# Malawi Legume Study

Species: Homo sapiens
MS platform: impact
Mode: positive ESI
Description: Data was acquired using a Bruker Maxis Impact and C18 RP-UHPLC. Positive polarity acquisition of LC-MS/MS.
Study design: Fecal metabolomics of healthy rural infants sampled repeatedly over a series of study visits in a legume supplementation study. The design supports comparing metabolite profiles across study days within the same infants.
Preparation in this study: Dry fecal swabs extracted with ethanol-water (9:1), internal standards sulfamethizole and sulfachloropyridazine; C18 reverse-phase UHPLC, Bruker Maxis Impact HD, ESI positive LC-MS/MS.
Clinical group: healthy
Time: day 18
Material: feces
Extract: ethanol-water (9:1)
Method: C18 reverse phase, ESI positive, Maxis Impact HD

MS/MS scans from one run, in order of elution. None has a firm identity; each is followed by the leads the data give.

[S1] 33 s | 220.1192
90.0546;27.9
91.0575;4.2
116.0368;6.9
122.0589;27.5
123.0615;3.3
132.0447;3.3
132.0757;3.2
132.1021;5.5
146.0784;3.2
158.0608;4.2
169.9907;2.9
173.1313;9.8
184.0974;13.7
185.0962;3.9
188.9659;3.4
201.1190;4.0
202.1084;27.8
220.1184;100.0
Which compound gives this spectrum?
Likely pantothenic acid, CC(C)(CO)C(O)C(=O)NCCC(=O)O (C9H17NO5, [M+H]+). Class: Organooxygen compounds.
Ranked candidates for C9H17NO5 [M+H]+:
0.84 pantothenic acid, CC(C)(CO)C(O)C(=O)NCCC(=O)O
0.16 not listed
Assigned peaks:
220.1184 = C9H18NO5+ (precursor)
202.1084 = C9H16NO4+ loss of H2O
184.0974 = C9H14NO3+ loss of 2 H2O
132.1021 = C6H14NO2+ loss of C3H4O3
132.0447 = C8H6NO+ loss of CH12O4
122.0589 = C7H8NO+ loss of C2H10O4
90.0546 = C3H8NO2+

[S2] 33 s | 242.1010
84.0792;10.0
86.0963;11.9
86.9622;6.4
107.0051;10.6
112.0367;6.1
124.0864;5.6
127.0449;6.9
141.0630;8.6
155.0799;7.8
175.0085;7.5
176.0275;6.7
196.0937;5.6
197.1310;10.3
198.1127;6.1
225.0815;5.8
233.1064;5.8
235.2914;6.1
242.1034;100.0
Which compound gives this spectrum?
Composition C9H17NNaO5+; not identified further. Another ion of the same compound would help confirm this.

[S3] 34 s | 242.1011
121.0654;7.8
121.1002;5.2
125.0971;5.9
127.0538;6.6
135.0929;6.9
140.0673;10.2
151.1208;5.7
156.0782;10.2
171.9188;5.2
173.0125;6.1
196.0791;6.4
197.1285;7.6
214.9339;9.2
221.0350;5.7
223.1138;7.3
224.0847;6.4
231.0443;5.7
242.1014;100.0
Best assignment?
Composition C9H17NNaO5+; not identified further. Another ion of the same compound would help confirm this.

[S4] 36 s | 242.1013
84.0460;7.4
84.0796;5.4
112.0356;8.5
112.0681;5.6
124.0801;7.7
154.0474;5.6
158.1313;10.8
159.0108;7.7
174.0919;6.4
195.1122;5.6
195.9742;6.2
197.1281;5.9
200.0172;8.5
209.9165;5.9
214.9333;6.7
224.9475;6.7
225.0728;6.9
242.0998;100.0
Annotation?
Composition C9H17NNaO5+; not identified further. Another ion of the same compound would help confirm this.

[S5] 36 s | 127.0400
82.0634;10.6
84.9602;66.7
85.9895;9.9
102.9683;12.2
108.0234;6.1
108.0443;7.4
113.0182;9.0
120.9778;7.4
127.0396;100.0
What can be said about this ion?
Best ion formula, uncertain: C6H7O3+. A better scan would help confirm this.

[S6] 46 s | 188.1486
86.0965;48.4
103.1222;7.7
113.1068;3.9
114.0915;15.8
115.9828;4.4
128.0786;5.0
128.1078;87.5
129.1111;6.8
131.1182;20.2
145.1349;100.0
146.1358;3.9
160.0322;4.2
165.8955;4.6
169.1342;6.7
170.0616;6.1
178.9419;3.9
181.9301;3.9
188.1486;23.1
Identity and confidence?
Low-mass fragments fit 103.1222 C5H15N2+, 86.0965 C5H12N+.

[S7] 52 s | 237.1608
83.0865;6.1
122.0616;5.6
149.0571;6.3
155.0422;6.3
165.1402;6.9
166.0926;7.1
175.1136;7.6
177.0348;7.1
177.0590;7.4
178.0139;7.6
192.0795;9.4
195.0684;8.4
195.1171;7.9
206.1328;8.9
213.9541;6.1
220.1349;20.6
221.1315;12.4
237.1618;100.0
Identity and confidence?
Best ion formula, uncertain: C13H21N2O2+.

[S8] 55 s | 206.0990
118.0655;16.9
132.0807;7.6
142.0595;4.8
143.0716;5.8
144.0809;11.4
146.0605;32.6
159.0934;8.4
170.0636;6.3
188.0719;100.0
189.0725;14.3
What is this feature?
Best ion formula, uncertain: C15H12N+. May be an in-source fragment. Much of the strong signal is not assigned to this ion.

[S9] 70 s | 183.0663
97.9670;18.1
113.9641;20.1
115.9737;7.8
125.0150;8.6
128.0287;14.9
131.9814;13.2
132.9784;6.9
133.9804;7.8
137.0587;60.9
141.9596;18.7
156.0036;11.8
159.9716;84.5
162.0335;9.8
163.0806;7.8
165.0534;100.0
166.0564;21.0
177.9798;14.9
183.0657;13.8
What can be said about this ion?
Ion C9H11O4+, likely [M+H]+ of C9H10O4; structure open. Much of the strong signal is not assigned to this ion.

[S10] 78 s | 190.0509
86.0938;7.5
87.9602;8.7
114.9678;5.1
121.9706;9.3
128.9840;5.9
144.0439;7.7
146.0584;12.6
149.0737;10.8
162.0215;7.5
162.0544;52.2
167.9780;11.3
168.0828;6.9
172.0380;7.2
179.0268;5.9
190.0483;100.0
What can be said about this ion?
Tentative formulas, best first: C10H8NO3+ 0.47. Neutral losses: CH2O2 to 144.0439.

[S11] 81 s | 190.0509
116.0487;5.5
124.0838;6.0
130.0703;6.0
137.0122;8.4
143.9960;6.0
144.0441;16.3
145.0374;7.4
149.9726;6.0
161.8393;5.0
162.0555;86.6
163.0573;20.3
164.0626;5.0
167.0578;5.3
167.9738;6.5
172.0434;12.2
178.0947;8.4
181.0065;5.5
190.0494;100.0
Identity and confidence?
[M+H]+ of C10H7NO3; best candidate, uncertain: Kynurenic acid, O=C(O)c1cc(=O)c2ccccc2[nH]1. A better scan would help confirm this.
Ranked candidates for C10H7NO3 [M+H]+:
0.54 Kynurenic acid, O=C(O)c1cc(=O)c2ccccc2[nH]1
0.10 8-hydroxy-2-quinolinecarboxylic acid, O=C(O)c1ccc2cccc(O)c2n1
0.36 not listed
Assigned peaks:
190.0494 = C10H8NO3+ (precursor)
162.0555 = C9H8NO2+ loss of CO
144.0441 = C9H6NO+ loss of CH2O2
116.0487 = C8H6N+ loss of C2H2O3

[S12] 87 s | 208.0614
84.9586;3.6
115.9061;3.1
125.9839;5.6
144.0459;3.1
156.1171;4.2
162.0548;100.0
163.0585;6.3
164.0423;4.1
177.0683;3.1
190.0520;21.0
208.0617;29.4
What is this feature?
Ion C10H10NO4+, likely [M+H]+ of C10H9NO4; structure open. A better scan would help confirm this.
Assigned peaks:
208.0617 = C10H10NO4+ (precursor)
190.0520 = C10H8NO3+ loss of H2O
162.0548 = C9H8NO2+ loss of CH2O2
125.9839 = C4NO4+ loss of C6H10

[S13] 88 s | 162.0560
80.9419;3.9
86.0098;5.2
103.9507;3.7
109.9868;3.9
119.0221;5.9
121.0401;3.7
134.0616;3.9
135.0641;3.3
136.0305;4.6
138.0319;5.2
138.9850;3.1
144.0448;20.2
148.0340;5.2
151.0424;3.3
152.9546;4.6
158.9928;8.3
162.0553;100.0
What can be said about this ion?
Best ion formula, uncertain: C9H8NO2+. May be an in-source fragment.

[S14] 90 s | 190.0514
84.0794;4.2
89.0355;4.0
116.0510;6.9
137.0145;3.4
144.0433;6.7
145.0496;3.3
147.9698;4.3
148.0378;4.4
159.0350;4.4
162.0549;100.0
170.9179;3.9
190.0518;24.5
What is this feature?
Likely Kynurenic acid, O=C(O)c1cc(=O)c2ccccc2[nH]1 (C10H7NO3, [M+H]+). Class: Quinolines and derivatives.
Ranked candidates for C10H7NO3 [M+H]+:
0.76 Kynurenic acid, O=C(O)c1cc(=O)c2ccccc2[nH]1
0.05 8-hydroxy-2-quinolinecarboxylic acid, O=C(O)c1ccc2cccc(O)c2n1
0.19 not listed
Assigned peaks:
190.0518 = C10H8NO3+ (precursor)
162.0549 = C9H8NO2+ loss of CO
144.0433 = C9H6NO+ loss of CH2O2
116.0510 = C8H6N+ loss of C2H2O3

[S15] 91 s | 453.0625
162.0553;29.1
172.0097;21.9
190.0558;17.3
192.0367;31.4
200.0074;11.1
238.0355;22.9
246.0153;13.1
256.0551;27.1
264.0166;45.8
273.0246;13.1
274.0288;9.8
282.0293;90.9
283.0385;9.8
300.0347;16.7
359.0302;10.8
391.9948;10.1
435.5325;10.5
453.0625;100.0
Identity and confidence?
Tentative formulas, best first: C18H17N2O10S+ 0.17.

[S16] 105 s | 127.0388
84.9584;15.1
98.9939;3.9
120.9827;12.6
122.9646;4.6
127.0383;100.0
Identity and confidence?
Best ion formula, uncertain: C6H7O3+. A better scan would help confirm this.

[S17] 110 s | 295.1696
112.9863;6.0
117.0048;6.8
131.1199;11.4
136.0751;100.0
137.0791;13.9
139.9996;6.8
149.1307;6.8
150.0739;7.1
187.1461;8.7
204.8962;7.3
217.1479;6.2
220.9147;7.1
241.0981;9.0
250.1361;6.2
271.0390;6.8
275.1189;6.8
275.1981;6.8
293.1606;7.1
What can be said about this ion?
Ion C15H23N2O4+, likely [M+H]+ of C15H22N2O4; structure open. A better scan would help confirm this.
Assigned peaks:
187.1461 = C9H19N2O2+
149.1307 = C6H17N2O2+
136.0751 = C8H10NO+
131.1199 = C6H15N2O+
112.9863 = C4HO4+

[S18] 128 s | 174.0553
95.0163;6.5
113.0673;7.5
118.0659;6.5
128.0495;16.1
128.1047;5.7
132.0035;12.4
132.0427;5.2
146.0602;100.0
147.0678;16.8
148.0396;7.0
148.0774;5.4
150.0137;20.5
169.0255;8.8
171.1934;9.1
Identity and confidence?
Composition C10H8NO2+; not identified further. A better scan would help confirm this.
Ranked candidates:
0.08 (2-oxo-2,3-dihydro-1H-indol-3-yl)acetic acid, O=C(O)CC1C(O)=Nc2ccccc21 as [M+H-H2O]+
0.03 N-Phenylmaleimide, O=C1C=CC(=O)N1c1ccccc1 as [M+H]+
0.89 not listed
Assigned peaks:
148.0396 = C8H6NO2+ loss of C2H2
146.0602 = C9H8NO+ loss of CO
128.0495 = C9H6N+ loss of CH2O2
118.0659 = C8H8N+ loss of C2O2

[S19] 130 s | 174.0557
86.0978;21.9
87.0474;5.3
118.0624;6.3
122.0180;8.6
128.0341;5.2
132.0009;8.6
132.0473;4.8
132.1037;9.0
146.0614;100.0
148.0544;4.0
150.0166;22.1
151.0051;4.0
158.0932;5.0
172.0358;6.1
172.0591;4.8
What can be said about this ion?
Composition C10H8NO2+; not identified further. A better scan would help confirm this.
Ranked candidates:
0.08 N-Phenylmaleimide, O=C1C=CC(=O)N1c1ccccc1 as [M+H]+
0.05 (2-oxo-2,3-dihydro-1H-indol-3-yl)acetic acid, O=C(O)CC1C(O)=Nc2ccccc21 as [M+H-H2O]+
0.87 not listed
Assigned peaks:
146.0614 = C9H8NO+ loss of CO

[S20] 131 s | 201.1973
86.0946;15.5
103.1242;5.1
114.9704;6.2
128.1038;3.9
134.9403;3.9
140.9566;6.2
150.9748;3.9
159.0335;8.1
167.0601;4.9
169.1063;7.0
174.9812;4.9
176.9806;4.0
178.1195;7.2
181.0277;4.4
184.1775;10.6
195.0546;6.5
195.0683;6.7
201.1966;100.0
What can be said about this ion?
Best ion formula, uncertain: C11H25N2O+. A better scan would help confirm this.

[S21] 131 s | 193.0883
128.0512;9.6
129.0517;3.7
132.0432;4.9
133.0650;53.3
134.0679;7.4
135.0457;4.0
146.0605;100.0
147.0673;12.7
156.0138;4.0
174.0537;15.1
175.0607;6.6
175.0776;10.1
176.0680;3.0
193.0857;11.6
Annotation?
Composition C11H13O3+; not identified further. A better scan would help confirm this. Much of the strong signal is not assigned to this ion.

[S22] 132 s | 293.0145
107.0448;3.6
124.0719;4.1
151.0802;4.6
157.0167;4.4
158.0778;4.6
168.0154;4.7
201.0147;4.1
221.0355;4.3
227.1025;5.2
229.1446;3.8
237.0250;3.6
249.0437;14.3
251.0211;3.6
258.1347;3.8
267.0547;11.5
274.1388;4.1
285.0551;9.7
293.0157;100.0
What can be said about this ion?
Best ion formula, uncertain: C9H10N4NaO2S2+. A better scan would help confirm this.

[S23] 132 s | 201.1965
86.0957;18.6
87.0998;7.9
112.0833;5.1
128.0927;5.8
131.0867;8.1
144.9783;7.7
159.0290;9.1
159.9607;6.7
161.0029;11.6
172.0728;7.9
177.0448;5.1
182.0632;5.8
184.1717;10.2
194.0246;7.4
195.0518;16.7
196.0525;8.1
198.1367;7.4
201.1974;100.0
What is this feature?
Composition C11H25N2O+; not identified further. A better scan would help confirm this.

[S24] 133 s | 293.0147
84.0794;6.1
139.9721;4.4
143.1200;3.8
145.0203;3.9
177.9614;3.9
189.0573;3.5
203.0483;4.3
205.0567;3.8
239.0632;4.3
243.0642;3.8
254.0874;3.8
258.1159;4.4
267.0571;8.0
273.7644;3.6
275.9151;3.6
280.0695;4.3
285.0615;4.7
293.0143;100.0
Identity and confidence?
Best ion formula, uncertain: C9H10N4NaO2S2+. A better scan would help confirm this.

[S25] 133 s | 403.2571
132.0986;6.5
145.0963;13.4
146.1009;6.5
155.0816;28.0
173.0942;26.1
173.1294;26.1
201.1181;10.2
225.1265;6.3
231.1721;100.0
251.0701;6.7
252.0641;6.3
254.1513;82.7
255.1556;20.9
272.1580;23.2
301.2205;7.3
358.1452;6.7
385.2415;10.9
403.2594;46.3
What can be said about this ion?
Best ion formula, uncertain: C18H35N4O6+.
Assigned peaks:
403.2594 = C18H35N4O6+ (precursor)
254.1513 = C12H20N3O3+
231.1721 = C11H23N2O3+
173.1294 = C8H17N2O2+
173.0942 = C7H13N2O3+
155.0816 = C7H11N2O2+
145.0963 = C6H13N2O2+
